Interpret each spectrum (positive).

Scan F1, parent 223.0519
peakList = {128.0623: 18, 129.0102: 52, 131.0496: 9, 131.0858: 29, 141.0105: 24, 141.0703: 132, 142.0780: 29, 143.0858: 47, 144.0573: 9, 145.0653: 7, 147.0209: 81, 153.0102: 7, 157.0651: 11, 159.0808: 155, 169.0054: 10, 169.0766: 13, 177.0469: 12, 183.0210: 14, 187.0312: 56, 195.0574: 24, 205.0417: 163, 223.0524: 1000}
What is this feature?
Tentative composition C12H12ClO2+. This spectrum alone may not be enough to confirm it. Eluted at 37.3 min.
Peaks:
  128.0623 = C10H8+•
  129.0102 = C6H6ClO+ loss of C6H6O
  131.0496 = C9H7O+ loss of C3H5ClO
  131.0858 = C10H11+ loss of C2HClO2
  141.0105 = C7H6ClO+ loss of C5H6O
  141.0703 = C11H9+ loss of CH3ClO2
  142.0780 = C11H10+•
  143.0858 = C11H11+ loss of CHClO2
  145.0653 = C10H9O+ loss of C2H3ClO
  147.0209 = C6H8ClO2+ loss of C6H4
  153.0102 = C8H6ClO+ loss of C4H6O
  157.0651 = C11H9O+ loss of CH3ClO
  159.0808 = C11H11O+ loss of CHClO
  169.0054 = C8H6ClO2+ loss of C4H6
  177.0469 = C11H10Cl+ loss of CH2O2
  183.0210 = C9H8ClO2+ loss of C3H4
  187.0312 = C12H8Cl+ loss of 2 H2O
  195.0574 = C11H12ClO+ loss of CO
  205.0417 = C12H10ClO+ loss of H2O
  223.0524 = precursor

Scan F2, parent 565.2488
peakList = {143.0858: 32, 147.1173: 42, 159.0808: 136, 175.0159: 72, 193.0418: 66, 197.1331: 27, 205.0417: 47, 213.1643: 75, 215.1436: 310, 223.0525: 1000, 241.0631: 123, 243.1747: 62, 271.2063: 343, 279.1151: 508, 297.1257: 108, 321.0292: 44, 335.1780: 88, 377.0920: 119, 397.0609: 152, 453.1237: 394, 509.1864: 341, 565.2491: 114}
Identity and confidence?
Tentative composition C29H43O7P2+. Eluted at 36.7 min.
Peaks:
  147.1173 = C11H15+
  159.0808 = C11H11O+
  175.0159 = C6H8O4P+
  213.1643 = C16H21+
  215.1436 = C15H19O+
  223.0525 = C11H12O3P+
  241.0631 = C11H14O4P+
  243.1747 = C17H23O+
  271.2063 = C19H27O+
  279.1151 = C15H20O3P+
  297.1257 = C15H22O4P+
  321.0292 = C11H15O7P2+
  335.1780 = C19H28O3P+
  377.0920 = C15H23O7P2+
  397.0609 = C17H19O7P2+
  453.1237 = C21H27O7P2+
  509.1864 = C25H35O7P2+ loss of C4H8
  565.2491 = precursor

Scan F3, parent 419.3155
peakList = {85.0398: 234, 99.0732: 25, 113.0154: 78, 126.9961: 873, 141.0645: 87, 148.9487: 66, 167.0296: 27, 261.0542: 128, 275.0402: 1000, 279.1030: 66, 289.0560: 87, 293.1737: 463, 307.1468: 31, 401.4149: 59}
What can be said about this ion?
The ion is C26H43O4+. A better scan would help confirm this. Some main peaks are unassigned, so the spectrum may be mixed. Eluted at 37.6 min.

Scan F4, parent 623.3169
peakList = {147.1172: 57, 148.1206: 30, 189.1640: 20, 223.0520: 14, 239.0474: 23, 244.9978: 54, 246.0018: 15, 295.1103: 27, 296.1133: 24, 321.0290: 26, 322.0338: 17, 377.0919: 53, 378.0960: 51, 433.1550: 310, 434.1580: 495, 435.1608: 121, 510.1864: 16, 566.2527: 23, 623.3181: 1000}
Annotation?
Tentative composition C33H51O7P2+. What was isolated is the M+2 isotope of that ion. Eluted at 36.8 min.

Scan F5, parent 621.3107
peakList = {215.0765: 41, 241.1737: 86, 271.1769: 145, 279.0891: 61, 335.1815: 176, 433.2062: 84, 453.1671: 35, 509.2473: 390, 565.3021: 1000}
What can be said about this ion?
The ion is C33H51O7P2+. A better scan would help confirm this. Some main peaks are unassigned, so the spectrum may be mixed. Eluted at 37.8 min.

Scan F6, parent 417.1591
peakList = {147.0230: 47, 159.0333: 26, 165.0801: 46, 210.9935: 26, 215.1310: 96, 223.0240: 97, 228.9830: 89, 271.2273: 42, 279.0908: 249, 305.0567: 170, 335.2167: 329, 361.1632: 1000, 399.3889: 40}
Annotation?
Tentative composition C19H31O6P2+. A better scan would help confirm this. Some main peaks are unassigned, so the spectrum may be mixed. Eluted at 37.4 min.

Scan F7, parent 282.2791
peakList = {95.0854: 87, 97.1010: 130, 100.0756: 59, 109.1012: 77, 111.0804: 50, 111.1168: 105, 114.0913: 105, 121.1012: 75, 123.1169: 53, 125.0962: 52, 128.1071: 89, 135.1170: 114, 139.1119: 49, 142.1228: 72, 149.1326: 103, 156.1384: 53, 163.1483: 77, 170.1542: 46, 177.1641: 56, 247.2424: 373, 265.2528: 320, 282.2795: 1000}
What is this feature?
A weak lead: FA 18:1 amide, C18H35NO, [M+H]+. Eluted at 37.4 min.
Peaks:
  95.0854 = C7H11+
  97.1010 = C7H13+
  100.0756 = C5H10NO+
  109.1012 = C8H13+
  111.0804 = C7H11O+
  111.1168 = C8H15+
  114.0913 = C6H12NO+
  121.1012 = C9H13+
  123.1169 = C9H15+
  125.0962 = C8H13O+
  128.1071 = C7H14NO+
  135.1170 = C10H15+
  139.1119 = C9H15O+
  142.1228 = C8H16NO+
  149.1326 = C11H17+
  156.1384 = C9H18NO+
  170.1542 = C10H20NO+
  247.2424 = C18H31+ loss of H2O + NH3
  265.2528 = C18H33O+ loss of NH3
  282.2795 = precursor

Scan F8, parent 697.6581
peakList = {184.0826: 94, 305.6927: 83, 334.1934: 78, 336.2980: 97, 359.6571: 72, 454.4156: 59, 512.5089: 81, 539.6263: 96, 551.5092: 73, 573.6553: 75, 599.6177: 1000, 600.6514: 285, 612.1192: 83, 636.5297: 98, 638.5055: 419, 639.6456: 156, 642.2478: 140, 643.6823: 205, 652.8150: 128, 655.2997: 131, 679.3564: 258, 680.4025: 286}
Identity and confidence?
Tentative composition C44H86N2NaO2+. This ion alone may not settle the call. Eluted at 37.7 min.

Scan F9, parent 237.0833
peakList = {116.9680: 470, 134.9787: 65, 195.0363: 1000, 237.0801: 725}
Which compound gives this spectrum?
Reads as calcium adduct ion (CaC8H21O3S+). Eluted at 37.7 min.

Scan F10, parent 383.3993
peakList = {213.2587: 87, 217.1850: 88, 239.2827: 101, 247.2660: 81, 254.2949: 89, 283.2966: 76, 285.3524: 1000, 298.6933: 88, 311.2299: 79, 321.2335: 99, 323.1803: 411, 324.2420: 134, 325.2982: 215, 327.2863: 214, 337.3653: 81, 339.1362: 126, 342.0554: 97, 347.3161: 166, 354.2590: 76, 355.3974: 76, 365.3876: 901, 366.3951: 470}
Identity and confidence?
Tentative composition C24H51N2O+. A better scan would help confirm this. Eluted at 37.7 min.

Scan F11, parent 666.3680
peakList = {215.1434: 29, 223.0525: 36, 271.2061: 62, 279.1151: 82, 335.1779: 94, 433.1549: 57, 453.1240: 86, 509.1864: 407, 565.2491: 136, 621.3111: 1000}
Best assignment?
Mass differences fit C2H7N to 621.3111. Tentative formulas, best first: C35H58NO7P2+, score 0.45. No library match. Eluted at 36.8 min.

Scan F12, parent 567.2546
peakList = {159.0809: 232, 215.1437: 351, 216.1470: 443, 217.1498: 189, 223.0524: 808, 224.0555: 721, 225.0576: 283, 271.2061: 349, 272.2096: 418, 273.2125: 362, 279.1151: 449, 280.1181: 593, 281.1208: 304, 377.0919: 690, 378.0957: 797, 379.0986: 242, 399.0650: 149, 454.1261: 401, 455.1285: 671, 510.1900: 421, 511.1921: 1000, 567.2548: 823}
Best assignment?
Mass differences fit C4H8 to 511.1921. No confident formula. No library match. Eluted at 37.0 min.

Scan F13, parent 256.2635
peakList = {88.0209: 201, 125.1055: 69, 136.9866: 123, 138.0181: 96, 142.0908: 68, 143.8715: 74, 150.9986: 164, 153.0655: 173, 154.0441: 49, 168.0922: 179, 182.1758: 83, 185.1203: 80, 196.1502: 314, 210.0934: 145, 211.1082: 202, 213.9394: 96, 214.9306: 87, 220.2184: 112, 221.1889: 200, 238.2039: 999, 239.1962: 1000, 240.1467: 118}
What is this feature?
Tentative composition C16H34NO+. A better scan would help confirm this. Eluted at 37.5 min.

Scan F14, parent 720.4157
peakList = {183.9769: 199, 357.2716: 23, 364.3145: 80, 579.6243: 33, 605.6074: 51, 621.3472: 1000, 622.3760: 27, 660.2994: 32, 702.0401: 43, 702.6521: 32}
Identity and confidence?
Tentative formulas, best first: C39H64NO7P2+, score 0.21. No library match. Eluted at 37.2 min.

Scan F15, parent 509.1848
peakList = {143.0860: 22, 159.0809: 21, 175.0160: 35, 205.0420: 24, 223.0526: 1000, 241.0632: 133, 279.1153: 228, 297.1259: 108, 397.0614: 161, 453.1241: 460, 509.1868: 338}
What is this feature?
Reads as metal adduct ion. Eluted at 36.8 min.

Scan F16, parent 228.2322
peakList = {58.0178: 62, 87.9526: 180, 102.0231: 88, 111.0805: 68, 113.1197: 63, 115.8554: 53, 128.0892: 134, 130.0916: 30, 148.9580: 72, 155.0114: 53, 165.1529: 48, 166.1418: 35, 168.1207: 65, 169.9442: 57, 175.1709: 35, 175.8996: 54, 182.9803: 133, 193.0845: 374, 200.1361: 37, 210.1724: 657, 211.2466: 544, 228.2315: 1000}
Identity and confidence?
Tentative composition C14H30NO+. A better scan would help confirm this. Some main peaks are unassigned, so the spectrum may be mixed. Eluted at 37.7 min.

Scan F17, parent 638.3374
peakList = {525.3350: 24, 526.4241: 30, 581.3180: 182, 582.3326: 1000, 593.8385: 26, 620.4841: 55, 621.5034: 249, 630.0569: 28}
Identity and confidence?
Tentative composition C33H54NO7P2+. This ion alone may not settle the call. Some main peaks are unassigned, so the spectrum may be mixed. Eluted at 37.8 min.

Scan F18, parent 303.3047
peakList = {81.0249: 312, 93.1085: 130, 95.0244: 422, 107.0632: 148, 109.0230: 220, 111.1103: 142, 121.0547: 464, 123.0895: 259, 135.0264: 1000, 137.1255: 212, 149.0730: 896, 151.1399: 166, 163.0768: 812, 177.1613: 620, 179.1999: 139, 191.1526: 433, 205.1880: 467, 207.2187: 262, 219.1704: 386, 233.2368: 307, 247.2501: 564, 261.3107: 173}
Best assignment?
By mass alone: 95.0244 C4H3N2O+. No confident formula. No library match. Eluted at 37.8 min.

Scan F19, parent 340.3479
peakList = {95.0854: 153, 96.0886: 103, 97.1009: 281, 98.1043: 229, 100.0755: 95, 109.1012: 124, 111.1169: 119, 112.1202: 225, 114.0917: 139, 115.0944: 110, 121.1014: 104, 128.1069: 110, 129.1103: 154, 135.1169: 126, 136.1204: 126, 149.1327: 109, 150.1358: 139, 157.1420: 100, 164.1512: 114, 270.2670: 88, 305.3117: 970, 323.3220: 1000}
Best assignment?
Mass differences fit NH3 to 323.3220, H2O + NH3 to 305.3117. By mass alone: 135.1169 C10H15+, 128.1069 C7H14NO+, 121.1014 C9H13+, 114.0917 C6H12NO+, 111.1169 C8H15+, 109.1012 C8H13+, 97.1009 C7H13+, 95.0854 C7H11+. No confident formula. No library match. Eluted at 37.6 min.

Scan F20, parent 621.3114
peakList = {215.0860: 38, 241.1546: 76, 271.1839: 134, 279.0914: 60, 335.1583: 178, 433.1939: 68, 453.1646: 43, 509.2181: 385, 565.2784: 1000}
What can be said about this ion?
The ion is C33H51O7P2+. A better scan would help confirm this. Some main peaks are unassigned, so the spectrum may be mixed. Eluted at 36.7 min.

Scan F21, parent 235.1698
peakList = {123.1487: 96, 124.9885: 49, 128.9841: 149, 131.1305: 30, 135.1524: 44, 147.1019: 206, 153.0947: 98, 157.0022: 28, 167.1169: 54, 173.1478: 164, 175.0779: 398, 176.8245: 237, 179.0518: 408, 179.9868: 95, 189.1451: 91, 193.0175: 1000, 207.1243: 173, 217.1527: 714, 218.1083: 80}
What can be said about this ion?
Tentative composition C15H23O2+. A better scan would help confirm this. Some main peaks are unassigned, so the spectrum may be mixed. Eluted at 36.7 min.

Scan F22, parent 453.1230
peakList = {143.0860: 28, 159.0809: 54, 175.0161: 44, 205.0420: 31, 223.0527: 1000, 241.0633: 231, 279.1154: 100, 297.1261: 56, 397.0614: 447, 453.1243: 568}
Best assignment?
Mass differences fit C4H8 to 397.0614. Tentative formulas, best first: C21H27O7P2+, score 0.23. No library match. Eluted at 37.1 min.

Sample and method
Source: Homo sapiens
MS platform: LTQ Orbitrap Velos
Material: Calu-3 2B4 cells
Treatment: mock infection
Method: lipidomics, positive mode
Time: 12 hours
Study: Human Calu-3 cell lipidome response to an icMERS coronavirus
